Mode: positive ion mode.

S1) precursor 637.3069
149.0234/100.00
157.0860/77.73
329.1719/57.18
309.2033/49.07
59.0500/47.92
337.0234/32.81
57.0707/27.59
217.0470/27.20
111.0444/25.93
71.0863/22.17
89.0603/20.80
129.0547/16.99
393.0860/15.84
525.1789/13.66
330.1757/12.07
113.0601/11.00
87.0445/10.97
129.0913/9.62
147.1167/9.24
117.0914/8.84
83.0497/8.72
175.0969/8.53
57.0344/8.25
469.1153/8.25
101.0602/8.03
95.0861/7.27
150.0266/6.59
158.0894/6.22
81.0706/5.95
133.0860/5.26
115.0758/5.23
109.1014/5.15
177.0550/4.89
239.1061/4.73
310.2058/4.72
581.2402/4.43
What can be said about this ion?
Fragments with one fitting formula: 129.0913 C7H13O2+, 117.0914 C6H13O2+, 115.0758 C6H11O2+, 113.0601 C6H9O2+, 111.0444 C6H7O2+, 109.1014 C8H13+, 101.0602 C5H9O2+, 95.0861 C7H11+, 89.0603 C4H9O2+, 87.0445 C4H7O2+, 83.0497 C5H7O+, 81.0706 C6H9+, 71.0863 C5H11+, 59.0500 C3H7O+, 57.0707 C4H9+. Possible markers: 89.0603 (polyethylene glycol unit). Eluted at 32.3 min.

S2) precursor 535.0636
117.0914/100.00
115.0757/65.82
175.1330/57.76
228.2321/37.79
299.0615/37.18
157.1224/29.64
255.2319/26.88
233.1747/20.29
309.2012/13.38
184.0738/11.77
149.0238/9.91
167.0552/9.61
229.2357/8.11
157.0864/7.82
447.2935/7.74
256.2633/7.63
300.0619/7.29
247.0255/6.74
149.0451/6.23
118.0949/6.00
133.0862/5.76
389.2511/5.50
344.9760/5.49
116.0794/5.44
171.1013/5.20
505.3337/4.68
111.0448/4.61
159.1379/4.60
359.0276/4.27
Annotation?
Fragments with one fitting formula: 157.0864 C8H13O3+, 149.0451 C5H9O5+, 117.0914 C6H13O2+, 115.0757 C6H11O2+. Eluted at 32.4 min.

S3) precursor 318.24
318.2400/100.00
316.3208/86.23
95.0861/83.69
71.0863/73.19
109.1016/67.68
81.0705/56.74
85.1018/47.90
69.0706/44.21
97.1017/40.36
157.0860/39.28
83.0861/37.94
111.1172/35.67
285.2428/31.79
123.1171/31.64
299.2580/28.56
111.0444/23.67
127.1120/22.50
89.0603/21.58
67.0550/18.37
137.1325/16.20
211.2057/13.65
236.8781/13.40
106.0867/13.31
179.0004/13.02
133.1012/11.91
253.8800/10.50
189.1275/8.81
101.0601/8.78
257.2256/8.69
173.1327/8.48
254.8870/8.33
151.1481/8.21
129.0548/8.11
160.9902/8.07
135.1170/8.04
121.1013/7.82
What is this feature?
Fragments with one fitting formula: 137.1325 C10H17+, 135.1170 C10H15+, 129.0548 C6H9O3+, 127.1120 C8H15O+, 123.1171 C9H15+, 121.1013 C9H13+, 111.1172 C8H15+, 111.0444 C6H7O2+, 109.1016 C8H13+, 106.0867 C4H12NO2+, 101.0601 C5H9O2+, 97.1017 C7H13+, 95.0861 C7H11+, 89.0603 C4H9O2+, 85.1018 C6H13+, 83.0861 C6H11+, 81.0705 C6H9+, 71.0863 C5H11+, 69.0706 C5H9+, 67.0550 C5H7+. Possible markers: 89.0603 (polyethylene glycol unit). Eluted at 32.3 min.

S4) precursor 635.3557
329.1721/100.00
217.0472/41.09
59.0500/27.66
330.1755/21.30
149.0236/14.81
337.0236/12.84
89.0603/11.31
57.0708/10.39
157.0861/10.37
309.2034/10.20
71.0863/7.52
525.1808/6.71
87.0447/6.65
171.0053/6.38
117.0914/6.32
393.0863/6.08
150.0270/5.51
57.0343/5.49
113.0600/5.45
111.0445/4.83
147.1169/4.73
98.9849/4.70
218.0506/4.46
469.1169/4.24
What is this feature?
Fragments with one fitting formula: 117.0914 C6H13O2+, 113.0600 C6H9O2+, 89.0603 C4H9O2+, 87.0447 C4H7O2+, 71.0863 C5H11+, 59.0500 C3H7O+, 57.0343 C3H5O+. Eluted at 32.3 min.

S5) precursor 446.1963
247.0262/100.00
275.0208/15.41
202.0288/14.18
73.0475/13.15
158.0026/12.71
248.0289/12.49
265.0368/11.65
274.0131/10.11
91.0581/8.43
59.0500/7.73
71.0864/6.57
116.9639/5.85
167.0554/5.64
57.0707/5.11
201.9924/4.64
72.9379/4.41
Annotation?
Fragments with one fitting formula: 71.0864 C5H11+, 59.0500 C3H7O+, 57.0707 C4H9+. Eluted at 32.3 min.

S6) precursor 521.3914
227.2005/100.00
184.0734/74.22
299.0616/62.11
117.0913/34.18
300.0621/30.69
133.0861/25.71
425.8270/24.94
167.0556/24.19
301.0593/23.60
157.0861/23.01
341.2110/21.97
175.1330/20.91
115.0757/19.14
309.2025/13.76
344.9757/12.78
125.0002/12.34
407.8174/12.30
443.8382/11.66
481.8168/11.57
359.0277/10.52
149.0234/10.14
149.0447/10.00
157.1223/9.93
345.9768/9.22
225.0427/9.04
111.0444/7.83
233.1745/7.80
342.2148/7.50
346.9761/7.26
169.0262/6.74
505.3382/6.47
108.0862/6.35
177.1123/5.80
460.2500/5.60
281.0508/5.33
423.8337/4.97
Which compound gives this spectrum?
Fragments with one fitting formula: 117.0913 C6H13O2+, 115.0757 C6H11O2+, 111.0444 C6H7O2+. Eluted at 32.3 min.

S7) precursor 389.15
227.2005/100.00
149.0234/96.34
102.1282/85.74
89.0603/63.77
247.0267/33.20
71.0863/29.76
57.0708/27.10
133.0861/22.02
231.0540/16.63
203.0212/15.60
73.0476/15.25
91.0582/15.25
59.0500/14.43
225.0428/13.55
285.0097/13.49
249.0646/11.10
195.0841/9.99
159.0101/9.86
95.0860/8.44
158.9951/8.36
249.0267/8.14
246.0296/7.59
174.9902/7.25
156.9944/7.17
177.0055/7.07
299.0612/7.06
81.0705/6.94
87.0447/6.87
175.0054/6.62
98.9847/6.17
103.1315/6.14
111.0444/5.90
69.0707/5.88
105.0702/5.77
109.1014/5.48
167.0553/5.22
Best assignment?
Fragments with one fitting formula: 111.0444 C6H7O2+, 109.1014 C8H13+, 105.0702 C8H9+, 102.1282 C6H16N+, 95.0860 C7H11+, 89.0603 C4H9O2+, 87.0447 C4H7O2+, 81.0705 C6H9+, 71.0863 C5H11+, 69.0707 C5H9+. Possible markers: 89.0603 (polyethylene glycol unit). Eluted at 32.3 min.

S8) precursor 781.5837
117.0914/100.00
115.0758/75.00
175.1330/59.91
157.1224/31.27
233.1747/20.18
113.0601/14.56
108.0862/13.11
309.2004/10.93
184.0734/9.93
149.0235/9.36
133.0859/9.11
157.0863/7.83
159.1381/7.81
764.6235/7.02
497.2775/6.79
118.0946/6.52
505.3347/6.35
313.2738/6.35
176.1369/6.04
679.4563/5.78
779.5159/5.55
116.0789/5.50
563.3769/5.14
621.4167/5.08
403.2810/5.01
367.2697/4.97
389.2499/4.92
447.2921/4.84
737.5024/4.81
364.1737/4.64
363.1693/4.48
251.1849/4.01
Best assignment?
Fragments with one fitting formula: 157.0863 C8H13O3+, 117.0914 C6H13O2+, 115.0758 C6H11O2+, 113.0601 C6H9O2+. Eluted at 32.3 min.

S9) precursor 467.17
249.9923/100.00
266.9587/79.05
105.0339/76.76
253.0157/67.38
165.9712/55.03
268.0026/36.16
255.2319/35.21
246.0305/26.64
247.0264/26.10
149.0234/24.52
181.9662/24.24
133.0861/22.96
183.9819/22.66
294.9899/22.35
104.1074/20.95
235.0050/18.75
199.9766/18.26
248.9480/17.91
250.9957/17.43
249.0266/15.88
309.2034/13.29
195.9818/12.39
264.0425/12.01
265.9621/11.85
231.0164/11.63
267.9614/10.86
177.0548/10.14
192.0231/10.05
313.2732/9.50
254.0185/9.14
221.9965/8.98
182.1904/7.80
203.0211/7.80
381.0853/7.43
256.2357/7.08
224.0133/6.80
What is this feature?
Fragments with one fitting formula: 104.1074 C5H14NO+. Possible markers: 104.1074 (choline). Eluted at 32.3 min.

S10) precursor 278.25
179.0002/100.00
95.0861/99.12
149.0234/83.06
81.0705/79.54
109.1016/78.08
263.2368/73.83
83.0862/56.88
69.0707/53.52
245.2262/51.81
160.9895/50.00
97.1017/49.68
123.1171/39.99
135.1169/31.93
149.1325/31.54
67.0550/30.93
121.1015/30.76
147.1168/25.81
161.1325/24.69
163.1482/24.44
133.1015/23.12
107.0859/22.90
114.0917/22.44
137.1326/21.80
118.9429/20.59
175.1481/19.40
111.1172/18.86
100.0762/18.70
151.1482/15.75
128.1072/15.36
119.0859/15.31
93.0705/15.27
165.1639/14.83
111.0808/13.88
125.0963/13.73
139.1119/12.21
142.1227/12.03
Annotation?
Fragments with one fitting formula: 165.1639 C12H21+, 128.1072 C7H14NO+, 125.0963 C8H13O+, 123.1171 C9H15+, 121.1015 C9H13+, 119.0859 C9H11+, 114.0917 C6H12NO+, 111.1172 C8H15+, 111.0808 C7H11O+, 109.1016 C8H13+, 107.0859 C8H11+, 100.0762 C5H10NO+, 97.1017 C7H13+, 95.0861 C7H11+, 93.0705 C7H9+, 83.0862 C6H11+, 81.0705 C6H9+, 69.0707 C5H9+, 67.0550 C5H7+. Eluted at 32.4 min.

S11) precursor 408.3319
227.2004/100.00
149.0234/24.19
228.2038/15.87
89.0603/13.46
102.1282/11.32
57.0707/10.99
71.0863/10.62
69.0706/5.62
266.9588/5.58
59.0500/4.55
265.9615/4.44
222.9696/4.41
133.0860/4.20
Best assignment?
Fragments with one fitting formula: 102.1282 C6H16N+, 89.0603 C4H9O2+, 71.0863 C5H11+, 69.0706 C5H9+, 57.0707 C4H9+. Eluted at 32.3 min.

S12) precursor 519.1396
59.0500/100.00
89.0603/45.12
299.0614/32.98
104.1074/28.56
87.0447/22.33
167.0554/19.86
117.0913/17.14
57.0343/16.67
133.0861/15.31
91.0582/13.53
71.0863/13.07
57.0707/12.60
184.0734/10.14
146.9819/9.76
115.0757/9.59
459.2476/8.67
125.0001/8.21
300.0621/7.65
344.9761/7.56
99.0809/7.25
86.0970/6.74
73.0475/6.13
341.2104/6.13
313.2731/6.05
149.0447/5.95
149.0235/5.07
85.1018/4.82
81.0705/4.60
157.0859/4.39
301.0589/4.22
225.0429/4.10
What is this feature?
Fragments with one fitting formula: 117.0913 C6H13O2+, 115.0757 C6H11O2+, 104.1074 C5H14NO+, 99.0809 C6H11O+, 89.0603 C4H9O2+, 87.0447 C4H7O2+, 86.0970 C5H12N+, 71.0863 C5H11+, 59.0500 C3H7O+, 57.0343 C3H5O+. Possible markers: 104.1074 (choline), 89.0603 (polyethylene glycol unit). Eluted at 32.3 min.

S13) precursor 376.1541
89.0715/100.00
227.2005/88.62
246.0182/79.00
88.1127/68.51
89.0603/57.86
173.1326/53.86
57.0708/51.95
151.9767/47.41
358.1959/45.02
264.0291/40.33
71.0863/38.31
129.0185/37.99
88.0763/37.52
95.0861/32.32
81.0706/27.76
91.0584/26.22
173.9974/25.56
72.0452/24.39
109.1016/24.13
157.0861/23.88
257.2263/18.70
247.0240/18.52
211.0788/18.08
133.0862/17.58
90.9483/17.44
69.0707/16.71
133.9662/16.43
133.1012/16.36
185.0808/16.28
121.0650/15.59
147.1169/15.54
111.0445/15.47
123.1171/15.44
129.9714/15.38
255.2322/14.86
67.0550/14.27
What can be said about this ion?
Fragments with one fitting formula: 173.1326 C13H17+, 147.1169 C11H15+, 123.1171 C9H15+, 121.0650 C8H9O+, 111.0445 C6H7O2+, 109.1016 C8H13+, 95.0861 C7H11+, 89.0715 C3H9N2O+, 89.0603 C4H9O2+, 88.1127 C5H14N+, 88.0763 C4H10NO+, 81.0706 C6H9+, 72.0452 C3H6NO+, 71.0863 C5H11+, 69.0707 C5H9+, 67.0550 C5H7+. Possible markers: 89.0603 (polyethylene glycol unit). Eluted at 32.3 min.

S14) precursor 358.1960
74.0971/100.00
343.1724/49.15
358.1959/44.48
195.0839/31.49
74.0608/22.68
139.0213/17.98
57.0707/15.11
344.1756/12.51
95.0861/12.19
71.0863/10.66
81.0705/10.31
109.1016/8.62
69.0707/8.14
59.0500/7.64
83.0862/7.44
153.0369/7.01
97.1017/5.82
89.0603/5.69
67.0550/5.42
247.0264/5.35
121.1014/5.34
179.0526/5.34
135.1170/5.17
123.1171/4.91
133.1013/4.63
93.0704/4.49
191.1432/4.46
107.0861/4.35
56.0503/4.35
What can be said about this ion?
Fragments with one fitting formula: 135.1170 C10H15+, 121.1014 C9H13+, 109.1016 C8H13+, 97.1017 C7H13+, 95.0861 C7H11+, 89.0603 C4H9O2+, 83.0862 C6H11+, 81.0705 C6H9+, 74.0971 C4H12N+, 74.0608 C3H8NO+, 71.0863 C5H11+, 69.0707 C5H9+, 67.0550 C5H7+, 59.0500 C3H7O+. Eluted at 32.3 min.

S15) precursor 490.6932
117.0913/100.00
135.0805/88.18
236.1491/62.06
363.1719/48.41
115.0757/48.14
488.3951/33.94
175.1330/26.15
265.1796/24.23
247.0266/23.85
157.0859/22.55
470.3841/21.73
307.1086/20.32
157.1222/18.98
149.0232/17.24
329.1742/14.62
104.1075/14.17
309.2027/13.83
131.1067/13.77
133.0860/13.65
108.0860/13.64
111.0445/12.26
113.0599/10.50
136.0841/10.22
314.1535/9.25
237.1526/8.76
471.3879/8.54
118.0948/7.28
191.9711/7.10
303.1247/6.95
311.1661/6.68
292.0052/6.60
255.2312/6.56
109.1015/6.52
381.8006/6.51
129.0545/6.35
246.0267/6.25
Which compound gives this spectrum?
Fragments with one fitting formula: 117.0913 C6H13O2+, 115.0757 C6H11O2+, 113.0599 C6H9O2+, 111.0445 C6H7O2+, 109.1015 C8H13+, 104.1075 C5H14NO+. Eluted at 32.3 min.

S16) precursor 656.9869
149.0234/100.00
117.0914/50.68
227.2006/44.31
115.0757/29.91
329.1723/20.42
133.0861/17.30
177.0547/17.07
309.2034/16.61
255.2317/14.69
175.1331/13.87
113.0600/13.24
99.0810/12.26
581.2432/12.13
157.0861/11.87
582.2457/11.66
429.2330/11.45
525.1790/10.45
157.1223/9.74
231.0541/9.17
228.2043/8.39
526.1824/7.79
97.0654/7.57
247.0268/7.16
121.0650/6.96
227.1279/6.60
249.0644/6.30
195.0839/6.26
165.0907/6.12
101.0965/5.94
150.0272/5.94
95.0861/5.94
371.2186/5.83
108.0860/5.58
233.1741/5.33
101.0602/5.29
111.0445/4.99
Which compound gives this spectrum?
Fragments with one fitting formula: 121.0650 C8H9O+, 117.0914 C6H13O2+, 115.0757 C6H11O2+, 113.0600 C6H9O2+, 101.0965 C6H13O+, 101.0602 C5H9O2+, 99.0810 C6H11O+, 97.0654 C6H9O+, 95.0861 C7H11+. Eluted at 32.3 min.

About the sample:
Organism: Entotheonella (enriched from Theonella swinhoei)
Acquired on: Q Exactive
Preparation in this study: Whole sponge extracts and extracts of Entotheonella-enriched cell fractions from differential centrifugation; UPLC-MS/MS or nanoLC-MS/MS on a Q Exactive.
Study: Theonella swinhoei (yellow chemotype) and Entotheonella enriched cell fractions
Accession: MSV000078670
